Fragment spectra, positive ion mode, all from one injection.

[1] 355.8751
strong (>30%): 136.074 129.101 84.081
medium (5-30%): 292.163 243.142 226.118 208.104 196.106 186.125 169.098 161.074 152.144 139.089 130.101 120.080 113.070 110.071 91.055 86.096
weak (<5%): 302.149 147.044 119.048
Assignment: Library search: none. No formula scored well. By mass alone: 152.144 C10H18N+, 113.070 C5H9N2O+, 86.096 C5H12N+, 84.081 C5H10N+. Often a marker: 84.081 (lysine or pipecolate immonium); isomers are possible. Elutes at 200 s.

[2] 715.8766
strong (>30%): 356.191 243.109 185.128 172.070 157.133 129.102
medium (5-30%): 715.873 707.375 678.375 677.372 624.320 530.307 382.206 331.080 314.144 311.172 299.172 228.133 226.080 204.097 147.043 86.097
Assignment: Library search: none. No formula scored well. By mass alone: 172.070 C6H10N3O3+, 86.097 C5H12N+. Often a marker: 86.097 (leucine or isoleucine immonium); isomers are possible. Elutes at 200 s.

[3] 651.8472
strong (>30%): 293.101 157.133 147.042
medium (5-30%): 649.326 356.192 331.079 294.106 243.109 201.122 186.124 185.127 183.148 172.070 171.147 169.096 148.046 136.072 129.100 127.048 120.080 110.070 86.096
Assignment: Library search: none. No formula scored well. By mass alone: 172.070 C6H10N3O3+, 86.096 C5H12N+. Often a marker: 86.096 (leucine or isoleucine immonium); isomers are possible. Elutes at 200 s.

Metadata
Sample origin: Solanum tuberosum
Instrument: maXis
Preparation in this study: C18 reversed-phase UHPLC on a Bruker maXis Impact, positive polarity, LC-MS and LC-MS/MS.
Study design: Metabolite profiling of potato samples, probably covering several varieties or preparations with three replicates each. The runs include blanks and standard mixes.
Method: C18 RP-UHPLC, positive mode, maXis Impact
Dataset: Food potato 2018
Accession: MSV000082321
